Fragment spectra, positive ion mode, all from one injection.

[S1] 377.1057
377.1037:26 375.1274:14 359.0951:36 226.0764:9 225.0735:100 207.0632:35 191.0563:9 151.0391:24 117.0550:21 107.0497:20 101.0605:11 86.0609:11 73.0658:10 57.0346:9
Best ion formula, uncertain: C13H22NaO11+. Another ion of the same compound would help confirm this. Observed at 1.9 min.
Peak assignments: 377.1037 C13H22NaO11+ (precursor); 359.0951 C13H20NaO10+ (loss of H2O); 225.0735 C9H14NaO5+; 207.0632 C9H12NaO4+; 191.0563 C7H11O6+; 151.0391 C8H7O3+; 117.0550 C5H9O3+; 107.0497 C7H7O+; 101.0605 C5H9O2+; 73.0658 C4H9O+; 57.0346 C3H5O+

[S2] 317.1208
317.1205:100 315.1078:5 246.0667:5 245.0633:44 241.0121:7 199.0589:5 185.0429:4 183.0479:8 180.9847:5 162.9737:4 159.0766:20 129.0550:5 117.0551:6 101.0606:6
Low-mass fragments fit 159.0766 C6H11N2O3+, 117.0551 C5H9O3+, 101.0606 C5H9O2+. Observed at 1.9 min.

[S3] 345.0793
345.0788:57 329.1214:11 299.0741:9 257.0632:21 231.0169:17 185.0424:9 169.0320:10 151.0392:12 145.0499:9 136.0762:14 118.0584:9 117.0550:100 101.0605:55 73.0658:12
Best ion formula, uncertain: C12H18NaO10+. Observed at 1.9 min.
Peak assignments: 345.0788 C12H18NaO10+ (precursor); 299.0741 C11H16NaO8+ (loss of CH2O2); 257.0632 C9H14NaO7+ (loss of C3H4O3); 185.0424 C6H10NaO5+; 151.0392 C8H7O3+; 145.0499 C6H9O4+; 117.0550 C5H9O3+; 101.0605 C5H9O2+; 73.0658 C4H9O+

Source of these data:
Organism: Fusarium fujikuroi
Instrument: Q Exactive
Material: culture extract
Treatment: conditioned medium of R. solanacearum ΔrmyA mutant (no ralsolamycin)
Medium: high-nitrogen ICI medium (60 mM NH4NO3)
Dataset: Fusarium
Keywords: Co-Culture 10% ICI 100% ICI
Repository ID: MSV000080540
